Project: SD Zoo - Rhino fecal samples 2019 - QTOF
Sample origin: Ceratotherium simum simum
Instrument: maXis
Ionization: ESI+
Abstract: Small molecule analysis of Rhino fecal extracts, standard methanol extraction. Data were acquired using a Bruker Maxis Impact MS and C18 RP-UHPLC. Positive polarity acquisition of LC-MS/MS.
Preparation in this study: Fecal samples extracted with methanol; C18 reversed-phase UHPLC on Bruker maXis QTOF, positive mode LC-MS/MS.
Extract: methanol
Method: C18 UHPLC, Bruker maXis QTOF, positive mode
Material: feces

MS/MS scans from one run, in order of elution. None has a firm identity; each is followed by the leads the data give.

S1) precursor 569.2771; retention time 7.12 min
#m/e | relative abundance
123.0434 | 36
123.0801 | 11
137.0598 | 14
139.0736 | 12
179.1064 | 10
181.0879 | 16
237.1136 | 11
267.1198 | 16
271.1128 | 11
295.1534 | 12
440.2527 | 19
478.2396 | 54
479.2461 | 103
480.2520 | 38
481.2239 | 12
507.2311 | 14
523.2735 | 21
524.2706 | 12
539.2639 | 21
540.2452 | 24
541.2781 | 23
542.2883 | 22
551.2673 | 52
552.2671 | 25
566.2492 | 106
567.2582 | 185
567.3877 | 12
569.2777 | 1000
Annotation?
Ion formula probably C33H37N4O5+. A better scan would help confirm this.

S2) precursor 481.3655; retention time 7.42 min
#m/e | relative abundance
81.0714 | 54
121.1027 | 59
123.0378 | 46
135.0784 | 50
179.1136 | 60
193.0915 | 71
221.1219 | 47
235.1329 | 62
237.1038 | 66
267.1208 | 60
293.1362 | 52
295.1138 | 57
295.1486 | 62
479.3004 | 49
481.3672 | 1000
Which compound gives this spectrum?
Ion formula probably C30H50NaO3+. Another ion of the same compound would help confirm this.

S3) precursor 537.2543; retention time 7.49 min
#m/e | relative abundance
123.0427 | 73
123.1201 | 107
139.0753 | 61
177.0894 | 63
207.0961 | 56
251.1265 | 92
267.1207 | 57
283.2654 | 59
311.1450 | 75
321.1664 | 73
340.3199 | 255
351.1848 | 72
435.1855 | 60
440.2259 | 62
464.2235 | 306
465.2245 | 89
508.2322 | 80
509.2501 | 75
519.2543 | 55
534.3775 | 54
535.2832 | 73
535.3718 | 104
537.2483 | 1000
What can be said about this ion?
Ion formula probably C32H33N4O4+. A better scan would help confirm this.

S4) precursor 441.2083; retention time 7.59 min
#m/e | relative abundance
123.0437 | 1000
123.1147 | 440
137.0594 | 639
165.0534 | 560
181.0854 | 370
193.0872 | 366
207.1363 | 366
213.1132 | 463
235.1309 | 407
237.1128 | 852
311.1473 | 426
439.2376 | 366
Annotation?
C20H34NaO9+; most likely C20H34O9 as [M+Na]+. No structure assigned. A better scan would help confirm this. Confidence 0.81.
Assigned peaks: 165.0534 C7H10NaO3+ | 193.0872 C11H13O3+ | 207.1363 C11H20NaO2+ | 235.1309 C12H20NaO3+

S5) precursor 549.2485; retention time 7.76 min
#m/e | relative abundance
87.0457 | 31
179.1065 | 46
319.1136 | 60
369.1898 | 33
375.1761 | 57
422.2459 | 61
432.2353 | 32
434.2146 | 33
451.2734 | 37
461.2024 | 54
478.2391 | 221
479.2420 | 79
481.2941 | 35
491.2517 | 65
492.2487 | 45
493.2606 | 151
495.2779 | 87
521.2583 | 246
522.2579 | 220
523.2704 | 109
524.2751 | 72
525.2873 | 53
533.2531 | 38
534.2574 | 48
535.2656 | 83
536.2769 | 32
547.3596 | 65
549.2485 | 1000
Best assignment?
Precursor loses CO to 521.2583, H3PO4 to 451.2734, C6H12O6 to 369.1898. Fragments with one fitting formula: 87.0457 C4H7O2+.

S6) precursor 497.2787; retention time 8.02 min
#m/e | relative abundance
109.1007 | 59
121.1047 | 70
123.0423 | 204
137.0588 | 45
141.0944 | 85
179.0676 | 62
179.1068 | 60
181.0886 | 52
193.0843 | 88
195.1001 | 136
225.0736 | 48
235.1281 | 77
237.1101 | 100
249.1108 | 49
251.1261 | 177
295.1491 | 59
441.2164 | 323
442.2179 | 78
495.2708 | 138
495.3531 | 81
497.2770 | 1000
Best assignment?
Tentatively Cc1c(C)c(S(=O)(=O)NC(N)=NCCCC(N)C(=O)OC(C)(C)C)c(C)c2c1OC(C)(C)CC2 (C24H40N4O5S, [M+H]+). A better scan would help confirm this. Confidence 0.53.
Chance of each structure for C24H40N4O5S [M+H]+: Cc1c(C)c(S(=O)(=O)NC(N)=NCCCC(N)C(=O)OC(C)(C)C)c(C)c2c1OC(C)(C)CC2, p=53% | other, p=47%
Assigned peaks: 109.1007 C8H13+ | 179.0676 C5H11N2O5+ | 179.1068 C11H15O2+ | 193.0843 C6H13N2O5+ | 195.1001 C6H15N2O5+ | 249.1108 C14H17O4+ | 295.1491 C15H23N2O2S+ | 441.2164 C20H33N4O5S+ (C4H8 lost) | 497.2770 C24H41N4O5S+ (precursor)

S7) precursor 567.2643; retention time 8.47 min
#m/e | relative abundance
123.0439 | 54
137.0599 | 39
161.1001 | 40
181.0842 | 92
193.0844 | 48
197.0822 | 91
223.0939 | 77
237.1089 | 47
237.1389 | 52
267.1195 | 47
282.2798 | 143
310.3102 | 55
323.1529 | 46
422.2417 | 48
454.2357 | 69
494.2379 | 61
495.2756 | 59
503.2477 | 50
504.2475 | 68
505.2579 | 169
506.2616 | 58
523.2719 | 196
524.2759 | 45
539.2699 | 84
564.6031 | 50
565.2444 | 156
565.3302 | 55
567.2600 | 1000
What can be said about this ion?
Precursor loses CO to 539.2699, CH2O2 + H2O to 503.2477.

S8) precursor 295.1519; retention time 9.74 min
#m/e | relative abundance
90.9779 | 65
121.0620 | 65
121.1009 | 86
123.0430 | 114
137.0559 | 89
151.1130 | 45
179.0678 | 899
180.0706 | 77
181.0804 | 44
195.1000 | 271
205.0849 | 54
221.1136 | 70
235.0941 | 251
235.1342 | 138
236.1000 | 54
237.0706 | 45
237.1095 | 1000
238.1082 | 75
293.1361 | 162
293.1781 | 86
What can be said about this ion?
Ion formula probably C14H24NaO5+. Confidence 0.80.
Chance of each structure for C14H24O5 [M+Na]+: 1,2-bis[(4S)-2,2-dimethyl-1,3-dioxolan-4-yl]but-3-en-2-ol, C=CC(O)(CC1COC(C)(C)O1)C1COC(C)(C)O1, p=16% | other, p=84%
Assigned peaks: 90.9779 C3NaO2+ | 121.0620 C6H10NaO+ (C8H14O4 lost) | 151.1130 C10H15O+ (C4H9NaO4 lost) | 179.0678 C8H12NaO3+ (C6H12O2 lost) | 195.1000 C9H16NaO3+ (C5H8O2 lost) | 221.1136 C11H18NaO3+ (C3H6O2 lost) | 235.0941 C11H16NaO4+ (C3H8O lost) | 237.1095 C11H18NaO4+ (C3H6O lost)

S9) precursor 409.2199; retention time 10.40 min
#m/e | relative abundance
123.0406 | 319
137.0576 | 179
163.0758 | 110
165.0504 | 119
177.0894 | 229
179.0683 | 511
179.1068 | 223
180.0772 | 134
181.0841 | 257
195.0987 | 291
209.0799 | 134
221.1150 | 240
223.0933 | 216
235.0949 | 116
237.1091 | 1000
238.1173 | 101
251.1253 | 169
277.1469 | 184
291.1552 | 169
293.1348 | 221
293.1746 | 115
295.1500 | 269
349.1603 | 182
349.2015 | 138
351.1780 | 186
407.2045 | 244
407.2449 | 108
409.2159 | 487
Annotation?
Ion formula probably C20H34NaO7+. This spectrum alone may not be enough to confirm it. Confidence 0.62.
Assigned peaks: 137.0576 C6H10NaO2+ | 177.0894 C9H14NaO2+ | 179.0683 C8H12NaO3+ | 181.0841 C8H14NaO3+ | 195.0987 C9H16NaO3+ | 221.1150 C11H18NaO3+ (C9H16O4 lost) | 223.0933 C10H16NaO4+ (C10H18O3 lost) | 235.0949 C11H16NaO4+ (C9H18O3 lost) | 237.1091 C11H18NaO4+ (C9H16O3 lost) | 251.1253 C12H20NaO4+ (C8H14O3 lost) | 291.1552 C15H24NaO4+ (C5H10O3 lost) | 293.1348 C14H22NaO5+ (C6H12O2 lost) | 295.1500 C14H24NaO5+ (C6H10O2 lost) | 349.1603 C17H26NaO6+ (C3H8O lost) | 349.2015 C18H30NaO5+ (C2H4O2 lost)

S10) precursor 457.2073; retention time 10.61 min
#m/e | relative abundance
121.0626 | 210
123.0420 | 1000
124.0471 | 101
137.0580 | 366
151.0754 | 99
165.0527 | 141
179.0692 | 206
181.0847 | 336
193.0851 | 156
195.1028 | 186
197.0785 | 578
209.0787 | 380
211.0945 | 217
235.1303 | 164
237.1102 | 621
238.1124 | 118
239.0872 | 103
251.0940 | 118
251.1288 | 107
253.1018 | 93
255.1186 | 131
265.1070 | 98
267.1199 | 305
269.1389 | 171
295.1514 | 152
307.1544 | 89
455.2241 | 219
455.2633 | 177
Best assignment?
C20H34NaO10+; most likely C20H34O10 as [M+Na]+. No structure assigned. A better scan would help confirm this. Confidence 0.80.
Assigned peaks: 121.0626 C6H10NaO+ | 137.0580 C6H10NaO2+ | 165.0527 C7H10NaO3+ | 195.1028 C11H15O3+ | 197.0785 C8H14NaO4+ | 209.0787 C9H14NaO4+ | 211.0945 C9H16NaO4+ | 235.1303 C12H20NaO3+ | 237.1102 C11H18NaO4+ | 251.0940 C13H15O5+ | 265.1070 C12H18NaO5+ (C8H16O5 lost) | 267.1199 C12H20NaO5+ (C8H14O5 lost) | 295.1514 C14H24NaO5+ (C6H10O5 lost)

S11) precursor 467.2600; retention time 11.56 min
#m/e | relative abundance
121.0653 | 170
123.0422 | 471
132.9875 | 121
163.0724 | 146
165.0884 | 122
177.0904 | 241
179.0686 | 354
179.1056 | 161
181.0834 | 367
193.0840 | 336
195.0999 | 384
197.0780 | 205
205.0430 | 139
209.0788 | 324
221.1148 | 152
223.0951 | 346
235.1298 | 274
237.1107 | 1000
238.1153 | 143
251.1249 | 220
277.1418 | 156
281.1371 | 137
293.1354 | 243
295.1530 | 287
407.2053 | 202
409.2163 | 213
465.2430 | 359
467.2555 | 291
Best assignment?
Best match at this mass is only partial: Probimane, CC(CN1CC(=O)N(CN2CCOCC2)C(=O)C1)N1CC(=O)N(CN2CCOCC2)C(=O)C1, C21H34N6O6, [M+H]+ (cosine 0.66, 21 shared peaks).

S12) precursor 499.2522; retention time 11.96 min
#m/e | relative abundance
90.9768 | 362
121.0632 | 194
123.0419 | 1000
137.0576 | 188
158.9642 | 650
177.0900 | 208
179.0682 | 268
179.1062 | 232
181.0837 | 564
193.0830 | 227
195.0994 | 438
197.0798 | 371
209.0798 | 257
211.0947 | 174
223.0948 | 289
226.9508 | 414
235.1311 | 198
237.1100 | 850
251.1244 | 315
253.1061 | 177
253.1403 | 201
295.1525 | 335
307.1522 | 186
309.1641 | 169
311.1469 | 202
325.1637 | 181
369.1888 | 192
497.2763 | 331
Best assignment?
Ion formula probably C23H40NaO10+. A better scan would help confirm this. Confidence 0.73.
Assigned peaks: 121.0632 C6H10NaO+ | 137.0576 C6H10NaO2+ | 179.0682 C8H12NaO3+ | 181.0837 C8H14NaO3+ | 193.0830 C9H14NaO3+ | 195.0994 C9H16NaO3+ | 211.0947 C9H16NaO4+ | 223.0948 C10H16NaO4+ | 235.1311 C12H20NaO3+ | 237.1100 C11H18NaO4+ | 251.1244 C12H20NaO4+ | 253.1403 C12H22NaO4+ | 307.1522 C15H24NaO5+ (C8H16O5 lost) | 311.1469 C14H24NaO6+ (C9H16O4 lost)

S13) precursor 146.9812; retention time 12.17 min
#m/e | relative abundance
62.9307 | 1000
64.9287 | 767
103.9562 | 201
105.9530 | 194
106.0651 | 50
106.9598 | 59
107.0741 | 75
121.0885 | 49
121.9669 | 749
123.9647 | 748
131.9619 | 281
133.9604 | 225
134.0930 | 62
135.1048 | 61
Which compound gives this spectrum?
Reads as inorganic or metal-containing ion. Confidence 0.80.

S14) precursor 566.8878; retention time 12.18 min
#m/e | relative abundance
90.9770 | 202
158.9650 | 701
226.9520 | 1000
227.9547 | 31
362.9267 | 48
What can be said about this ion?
Reads as inorganic or metal-containing ion. Confidence 0.80.
